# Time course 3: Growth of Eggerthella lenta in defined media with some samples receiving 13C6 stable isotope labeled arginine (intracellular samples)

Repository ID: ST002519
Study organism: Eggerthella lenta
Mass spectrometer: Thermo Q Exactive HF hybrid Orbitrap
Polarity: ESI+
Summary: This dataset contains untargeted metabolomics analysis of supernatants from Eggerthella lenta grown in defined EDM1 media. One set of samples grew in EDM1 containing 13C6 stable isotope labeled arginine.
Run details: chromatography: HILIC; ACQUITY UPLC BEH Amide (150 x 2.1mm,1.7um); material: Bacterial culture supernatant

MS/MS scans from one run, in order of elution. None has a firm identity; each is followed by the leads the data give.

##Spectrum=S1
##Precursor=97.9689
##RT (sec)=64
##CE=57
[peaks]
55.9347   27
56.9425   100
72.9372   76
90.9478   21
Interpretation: Likely inorganic or metal-containing ion.

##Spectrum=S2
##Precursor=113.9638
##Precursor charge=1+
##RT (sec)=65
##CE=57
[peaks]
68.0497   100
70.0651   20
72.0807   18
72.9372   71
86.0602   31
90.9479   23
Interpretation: Probably not a sample metabolite as such: iron adduct ion, FeC2H4NO+.

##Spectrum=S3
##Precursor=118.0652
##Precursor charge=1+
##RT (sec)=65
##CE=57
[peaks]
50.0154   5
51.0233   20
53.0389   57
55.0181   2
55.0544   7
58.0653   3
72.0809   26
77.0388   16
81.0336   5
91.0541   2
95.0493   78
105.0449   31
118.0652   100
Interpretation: Composition C8H8N+; not identified further.

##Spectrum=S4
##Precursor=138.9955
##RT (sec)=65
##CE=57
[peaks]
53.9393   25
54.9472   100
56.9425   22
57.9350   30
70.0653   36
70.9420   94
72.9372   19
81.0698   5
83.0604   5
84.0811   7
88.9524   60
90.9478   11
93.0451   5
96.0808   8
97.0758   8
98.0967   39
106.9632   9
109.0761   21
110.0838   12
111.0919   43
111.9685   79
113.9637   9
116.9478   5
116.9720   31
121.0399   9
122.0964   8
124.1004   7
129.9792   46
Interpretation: Likely inorganic or metal-containing ion.

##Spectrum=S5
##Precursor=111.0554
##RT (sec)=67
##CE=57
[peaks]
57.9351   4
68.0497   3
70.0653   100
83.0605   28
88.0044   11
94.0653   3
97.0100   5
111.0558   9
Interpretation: Composition C5H7N2O+; not identified further. This scan alone may not settle the call.

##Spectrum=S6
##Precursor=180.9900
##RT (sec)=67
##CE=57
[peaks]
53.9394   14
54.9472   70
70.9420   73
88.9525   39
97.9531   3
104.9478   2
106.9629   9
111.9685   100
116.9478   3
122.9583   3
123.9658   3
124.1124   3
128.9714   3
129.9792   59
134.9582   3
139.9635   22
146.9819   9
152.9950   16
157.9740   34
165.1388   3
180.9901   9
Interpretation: Likely inorganic or metal-containing ion.

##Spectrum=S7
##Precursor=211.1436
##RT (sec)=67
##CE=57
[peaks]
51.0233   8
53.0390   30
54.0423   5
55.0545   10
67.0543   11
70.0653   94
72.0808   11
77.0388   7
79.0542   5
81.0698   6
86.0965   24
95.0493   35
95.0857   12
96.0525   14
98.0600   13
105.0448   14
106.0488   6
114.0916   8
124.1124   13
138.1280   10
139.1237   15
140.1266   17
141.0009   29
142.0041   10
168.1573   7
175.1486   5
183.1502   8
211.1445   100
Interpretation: [M+H]+ of C11H18N2O2; probably Cyclo(proline-leucine), CC(C)CC1NC(=O)C2CCCN2C1=O or a near isomer. This scan alone may not settle the call.
Possible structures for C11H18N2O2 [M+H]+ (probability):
- Cyclo(proline-leucine), CC(C)CC1NC(=O)C2CCCN2C1=O 0.72
- other 0.28
Fragment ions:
- 51.0233 = C4H3+
- 53.0390 = C4H5+
- 55.0545 = C4H7+
- 67.0543 = C5H7+
- 70.0653 = C4H8N+
- 72.0808 = C4H10N+
- 77.0388 = C6H5+
- 79.0542 = C6H7+
- 81.0698 = C6H9+
- 86.0965 = C5H12N+
- 95.0493 = C6H7O+
- 95.0857 = C7H11+
- 98.0600 = C5H8NO+
- 105.0448 = C6H5N2+
- 114.0916 = C6H12NO+ (loss of C5H7NO)
- 124.1124 = C8H14N+ (loss of C3H5NO2)
- 138.1280 = C9H16N+ (loss of C2H3NO2)
- 139.1237 = C8H15N2+ (loss of C3H4O2)
- 183.1502 = C10H19N2O+ (loss of CO)
- 211.1445 = C11H19N2O2+ (precursor)

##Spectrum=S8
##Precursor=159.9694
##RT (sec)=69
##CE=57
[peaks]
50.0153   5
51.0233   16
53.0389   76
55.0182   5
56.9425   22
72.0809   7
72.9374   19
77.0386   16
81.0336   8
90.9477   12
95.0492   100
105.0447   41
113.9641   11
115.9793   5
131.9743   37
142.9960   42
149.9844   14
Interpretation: Probably not a sample metabolite as such: iron adduct ion, FeC3H6NO3+. This scan alone may not settle the call.

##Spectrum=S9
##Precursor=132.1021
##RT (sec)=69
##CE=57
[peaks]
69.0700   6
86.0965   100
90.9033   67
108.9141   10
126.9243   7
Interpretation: [M+H]+ of C6H13NO2; a weak lead is Leucine, CC(C)CC(N)C(=O)O or something close to it.
Possible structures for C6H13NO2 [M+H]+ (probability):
- Leucine, CC(C)CC(N)C(=O)O 0.55
- Isoleucine, CCC(C)C(N)C(=O)O 0.10
- other 0.35
Fragment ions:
- 69.0700 = C5H9+ (loss of CH5NO2)
- 86.0965 = C5H12N+ (loss of CH2O2)

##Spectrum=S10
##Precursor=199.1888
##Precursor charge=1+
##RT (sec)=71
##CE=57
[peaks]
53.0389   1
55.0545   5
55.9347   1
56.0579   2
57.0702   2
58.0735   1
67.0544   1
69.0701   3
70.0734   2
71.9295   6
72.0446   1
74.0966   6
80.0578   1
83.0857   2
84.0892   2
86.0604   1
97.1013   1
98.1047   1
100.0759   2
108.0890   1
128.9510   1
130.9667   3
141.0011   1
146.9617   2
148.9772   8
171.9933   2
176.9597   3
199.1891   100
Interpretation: Composition C12H24NO+; not identified further. The selected precursor is its M+1 isotope peak.

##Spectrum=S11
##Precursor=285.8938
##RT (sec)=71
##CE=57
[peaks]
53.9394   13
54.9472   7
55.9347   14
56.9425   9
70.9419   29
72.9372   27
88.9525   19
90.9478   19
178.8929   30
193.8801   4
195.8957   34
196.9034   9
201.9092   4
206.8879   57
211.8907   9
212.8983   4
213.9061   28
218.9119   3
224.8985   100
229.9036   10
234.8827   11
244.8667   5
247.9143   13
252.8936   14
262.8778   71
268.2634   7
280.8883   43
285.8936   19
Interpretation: Likely inorganic or metal-containing ion.

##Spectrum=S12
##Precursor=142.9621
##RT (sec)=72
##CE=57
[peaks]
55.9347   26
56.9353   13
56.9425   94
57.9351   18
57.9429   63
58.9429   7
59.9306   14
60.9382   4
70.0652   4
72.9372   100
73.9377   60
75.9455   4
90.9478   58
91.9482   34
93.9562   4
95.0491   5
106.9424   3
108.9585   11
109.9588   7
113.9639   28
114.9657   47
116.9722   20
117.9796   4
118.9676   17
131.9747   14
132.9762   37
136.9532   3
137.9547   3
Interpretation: Likely inorganic or metal-containing ion. The spectrum may be mixed.

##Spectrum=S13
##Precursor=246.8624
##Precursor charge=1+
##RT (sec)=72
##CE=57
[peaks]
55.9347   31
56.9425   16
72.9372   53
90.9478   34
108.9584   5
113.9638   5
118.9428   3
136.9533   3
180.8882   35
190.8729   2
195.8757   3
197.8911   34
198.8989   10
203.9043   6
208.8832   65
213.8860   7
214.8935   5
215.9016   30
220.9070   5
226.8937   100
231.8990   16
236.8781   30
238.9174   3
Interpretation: Likely inorganic or metal-containing ion.

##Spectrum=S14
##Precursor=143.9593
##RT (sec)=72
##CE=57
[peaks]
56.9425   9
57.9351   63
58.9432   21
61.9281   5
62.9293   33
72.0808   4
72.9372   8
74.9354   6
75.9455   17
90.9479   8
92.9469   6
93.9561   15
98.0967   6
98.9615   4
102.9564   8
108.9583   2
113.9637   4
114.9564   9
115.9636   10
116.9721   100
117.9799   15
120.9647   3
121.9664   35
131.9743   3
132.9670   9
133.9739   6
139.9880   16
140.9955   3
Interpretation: Likely inorganic or metal-containing ion.

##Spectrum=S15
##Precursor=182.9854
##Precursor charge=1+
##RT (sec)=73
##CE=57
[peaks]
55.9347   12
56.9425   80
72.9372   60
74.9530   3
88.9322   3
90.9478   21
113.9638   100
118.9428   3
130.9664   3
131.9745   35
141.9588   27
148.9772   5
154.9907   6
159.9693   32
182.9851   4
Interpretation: Likely inorganic or metal-containing ion.

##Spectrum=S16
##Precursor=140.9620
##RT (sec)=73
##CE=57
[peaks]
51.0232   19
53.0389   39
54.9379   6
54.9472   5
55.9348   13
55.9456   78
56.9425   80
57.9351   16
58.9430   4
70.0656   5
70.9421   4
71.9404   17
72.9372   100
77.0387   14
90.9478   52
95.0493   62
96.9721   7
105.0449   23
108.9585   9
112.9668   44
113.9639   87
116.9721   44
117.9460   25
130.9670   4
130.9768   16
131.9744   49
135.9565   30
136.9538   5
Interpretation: Likely inorganic or metal-containing ion. The spectrum may be mixed.

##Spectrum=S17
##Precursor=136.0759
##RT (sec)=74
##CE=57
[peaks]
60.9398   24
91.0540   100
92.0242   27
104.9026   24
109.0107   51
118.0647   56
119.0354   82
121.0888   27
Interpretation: Composition C8H10NO+; not identified further. The spectrum may be mixed.

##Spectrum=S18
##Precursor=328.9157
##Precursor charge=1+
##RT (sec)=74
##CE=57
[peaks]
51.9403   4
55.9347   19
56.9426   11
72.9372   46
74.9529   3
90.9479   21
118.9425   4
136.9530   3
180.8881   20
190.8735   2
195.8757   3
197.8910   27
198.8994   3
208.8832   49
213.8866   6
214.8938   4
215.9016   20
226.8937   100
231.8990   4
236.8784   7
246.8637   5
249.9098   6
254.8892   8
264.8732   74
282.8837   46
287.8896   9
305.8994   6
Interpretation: Likely inorganic or metal-containing ion.

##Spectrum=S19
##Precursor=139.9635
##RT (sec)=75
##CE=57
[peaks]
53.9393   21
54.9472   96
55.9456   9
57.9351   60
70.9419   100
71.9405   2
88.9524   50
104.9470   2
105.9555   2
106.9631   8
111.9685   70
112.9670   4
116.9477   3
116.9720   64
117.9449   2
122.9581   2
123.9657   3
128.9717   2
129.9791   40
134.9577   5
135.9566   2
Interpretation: Likely inorganic or metal-containing ion.
